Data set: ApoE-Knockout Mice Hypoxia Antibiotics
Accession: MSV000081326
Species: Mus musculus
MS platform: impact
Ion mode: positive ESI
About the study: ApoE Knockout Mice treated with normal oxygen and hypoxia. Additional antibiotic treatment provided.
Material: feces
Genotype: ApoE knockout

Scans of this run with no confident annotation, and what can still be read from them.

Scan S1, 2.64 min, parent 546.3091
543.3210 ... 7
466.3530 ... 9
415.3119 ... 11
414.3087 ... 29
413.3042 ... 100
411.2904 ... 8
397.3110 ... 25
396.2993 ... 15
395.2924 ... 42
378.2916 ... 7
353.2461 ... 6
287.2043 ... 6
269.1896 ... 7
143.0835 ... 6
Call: Ion formula C27H48NO8S+; adduct and structure open. This ion alone may not settle the call.

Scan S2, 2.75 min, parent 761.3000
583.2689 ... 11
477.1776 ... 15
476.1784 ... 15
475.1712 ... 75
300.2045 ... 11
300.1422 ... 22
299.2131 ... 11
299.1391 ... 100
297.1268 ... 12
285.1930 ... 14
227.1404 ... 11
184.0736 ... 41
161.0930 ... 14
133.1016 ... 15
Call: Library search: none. No formula scored well. Fragments with one fitting formula: 133.1016 C10H13+.

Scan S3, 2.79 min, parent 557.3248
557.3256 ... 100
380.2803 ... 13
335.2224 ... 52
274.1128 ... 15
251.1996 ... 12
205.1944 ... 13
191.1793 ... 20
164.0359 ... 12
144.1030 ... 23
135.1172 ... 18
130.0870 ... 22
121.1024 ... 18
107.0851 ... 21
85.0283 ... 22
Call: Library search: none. No formula scored well. Fragments with one fitting formula: 135.1172 C10H15+, 130.0870 C6H12NO2+, 107.0851 C8H11+, 85.0283 C4H5O2+.

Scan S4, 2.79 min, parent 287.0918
287.0913 ... 16 (C16H15O5+ (precursor))
208.1338 ... 4
189.0579 ... 6
181.0762 ... 4
174.0761 ... 4
169.0344 ... 5
168.0381 ... 12
167.0345 ... 100 (C8H7O4+)
148.0474 ... 9
147.0450 ... 37 (C9H7O2+)
145.0865 ... 5
119.0491 ... 20 (C8H7O+)
107.0543 ... 4
91.0526 ... 7
Call: Likely formula C16H14O5 ([M+H]+, ion C16H15O5+). A better scan would help confirm this.
Chance of each structure for C16H14O5 [M+H]+: Sakuranetin, COc1cc(O)c2c(c1)OC(c1ccc(O)cc1)CC2=O, p=25%; COc1cc(O)cc2c1C(=O)CC(c1ccc(O)cc1)O2, p=4%; Poriol, Cc1c(O)cc2c(c1O)C(=O)CC(c1ccc(O)cc1)O2, p=3%; COc1cc(O)c2c(c1)OC(c1cccc(O)c1)CC2=O (in silico), p=3%; none of these, p=65%

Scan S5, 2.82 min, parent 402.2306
277.2151 ... 100 (C18H29O2+)
241.1947 ... 32 (C18H25+)
161.1348 ... 23
149.1335 ... 24 (C11H17+)
135.1166 ... 28 (C10H15+)
133.1000 ... 28
126.0221 ... 65 (C2H8NO3S+)
121.1017 ... 44 (C9H13+)
109.1015 ... 33 (C8H13+)
107.0825 ... 24
95.0866 ... 38 (C7H11+)
93.0705 ... 27 (C7H9+)
91.0549 ... 31 (C7H7+)
81.0713 ... 24
Call: Tentatively the lipid FA 18:3;O amide of taurine (C20H35NO5S, [M+H]+).

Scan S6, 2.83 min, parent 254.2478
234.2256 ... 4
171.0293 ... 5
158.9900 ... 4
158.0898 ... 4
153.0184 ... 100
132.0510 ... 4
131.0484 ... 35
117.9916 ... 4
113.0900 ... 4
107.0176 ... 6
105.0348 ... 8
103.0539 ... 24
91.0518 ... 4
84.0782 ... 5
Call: Tentative composition C16H32NO+. Some main peaks are unassigned, so the spectrum may be mixed.

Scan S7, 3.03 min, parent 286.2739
268.2645 ... 23 (C17H34NO+ (H2O lost))
250.2538 ... 21 (C17H32N+ (2 H2O lost))
238.2538 ... 15 (C16H32N+ (CH4O2 lost))
227.2011 ... 100 (C14H27O2+ (C3H9N lost))
198.1973 ... 7
194.0394 ... 7
188.0857 ... 6
137.1351 ... 6
112.1217 ... 6
111.1187 ... 7
105.0675 ... 6
95.0840 ... 12
91.0556 ... 9
82.0744 ... 6
Call: Likely formula C17H35NO2 ([M+H]+, ion C17H36NO2+).

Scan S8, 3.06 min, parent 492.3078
492.3081 ... 8 (C24H47NO7P+ (precursor))
474.2910 ... 3
432.2181 ... 11
431.2156 ... 30
309.2372 ... 4
286.2438 ... 4
285.2409 ... 13 (C17H33O3+)
185.0770 ... 6
184.0737 ... 100 (C5H15NO4P+)
146.9813 ... 11
133.1022 ... 3
124.9993 ... 8 (C2H6O4P+)
104.1069 ... 19 (C5H14NO+)
86.0960 ... 7 (C5H12N+)
Call: Tentatively the lipid LPC 16:2 (C24H46NO7P, [M+H]+).

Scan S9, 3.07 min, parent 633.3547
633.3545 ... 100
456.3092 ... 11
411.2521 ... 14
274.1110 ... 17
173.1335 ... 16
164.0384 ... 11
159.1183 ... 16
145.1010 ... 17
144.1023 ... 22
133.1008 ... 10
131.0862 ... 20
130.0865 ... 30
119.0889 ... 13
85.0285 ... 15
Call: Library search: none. No formula scored well. Fragments with one fitting formula: 173.1335 C13H17+, 145.1010 C11H13+, 144.1023 C7H14NO2+, 133.1008 C10H13+, 131.0862 C10H11+, 130.0865 C6H12NO2+, 85.0285 C4H5O2+.

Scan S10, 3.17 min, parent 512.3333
512.3320 ... 9 (C24H51NO8P+ (precursor))
494.3107 ... 7
457.2351 ... 9
455.2060 ... 6
311.2601 ... 7 (C19H35O3+)
280.1146 ... 7
235.1105 ... 6
233.0814 ... 6 (C13H13O4+)
185.0787 ... 10
184.0723 ... 100 (C5H15NO4P+)
163.1093 ... 6
145.0982 ... 9
124.9996 ... 8 (C2H6O4P+)
104.1063 ... 40 (C5H14NO+)
Call: Likely formula C24H50NO8P ([M+H]+, ion C24H51NO8P+). Class: Glycerophospholipids.

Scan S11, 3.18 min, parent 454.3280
454.3261 ... 31 (C22H49NO6P+ (precursor))
312.2681 ... 6
311.2546 ... 26
280.2631 ... 7
185.0787 ... 7
184.0739 ... 100 (C5H15NO4P+)
155.0061 ... 5
133.1058 ... 5
125.0020 ... 23
121.0959 ... 6
105.1107 ... 10
104.1071 ... 81 (C5H14NO+)
97.1025 ... 6
86.0957 ... 16 (C5H12N+)
Call: Probably LPC O-14:0, C22H48NO6P, as [M+H]+. A better scan would help confirm this.

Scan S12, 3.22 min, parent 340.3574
340.3568 ... 100 (C22H46NO+ (precursor))
239.1244 ... 3
236.0794 ... 3
202.1558 ... 3
201.2039 ... 6
200.2021 ... 23 (C12H26NO+)
200.1673 ... 4
199.1938 ... 3
187.2236 ... 5
186.2224 ... 19 (C12H28N+)
185.2101 ... 3
165.0863 ... 3
121.0986 ... 3
104.1080 ... 3 (C5H14NO+)
Call: Likely formula C22H46NO ([M]+, ion C22H46NO+). A better scan would help confirm this.
Chance of each structure for C22H46NO [M]+: CCCCCCCCCC[N+](C)(C)CCCCCCCCC(C)=O (in silico), p=19%; none of these, p=81%

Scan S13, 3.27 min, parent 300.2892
284.2757 ... 9
283.2828 ... 25
282.2777 ... 100 (C18H36NO+ (H2O lost))
265.2706 ... 14
264.2679 ... 38 (C18H34N+ (2 H2O lost))
262.2493 ... 9
252.2682 ... 60 (C17H34N+ (CH4O2 lost))
149.1323 ... 9 (C11H17+)
143.0857 ... 9
107.0839 ... 11
96.0807 ... 11 (C6H10N+)
95.0860 ... 17 (C7H11+)
93.0691 ... 18 (C7H9+)
79.0573 ... 10
Call: Tentatively the lipid SPB 18:1;O2 (C18H37NO2, [M+H]+).

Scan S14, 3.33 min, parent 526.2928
386.2719 ... 14
385.2746 ... 33 (C25H37O3+)
282.9579 ... 10
223.1539 ... 10
187.0797 ... 15
186.0743 ... 21
185.0783 ... 18
184.0735 ... 100 (C5H15NO4P+)
160.0478 ... 14
134.1062 ... 10
133.1018 ... 13 (C10H13+)
124.9986 ... 23
124.0174 ... 13
121.1014 ... 16 (C9H13+)
Call: Ion formula C27H45NO7P+; adduct and structure open. A better scan would help confirm this.

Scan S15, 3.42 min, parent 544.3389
544.3400 ... 10 (C28H51NO7P+ (precursor))
526.3281 ... 3
484.2506 ... 5
483.2463 ... 13
337.2718 ... 3
258.1085 ... 2
185.0769 ... 6
184.0742 ... 100 (C5H15NO4P+)
146.9818 ... 5
125.0001 ... 5 (C2H6O4P+)
104.1071 ... 22 (C5H14NO+)
86.0965 ... 4 (C5H12N+)
Call: Probably LPC 20:4, C28H50NO7P, as [M+H]+.
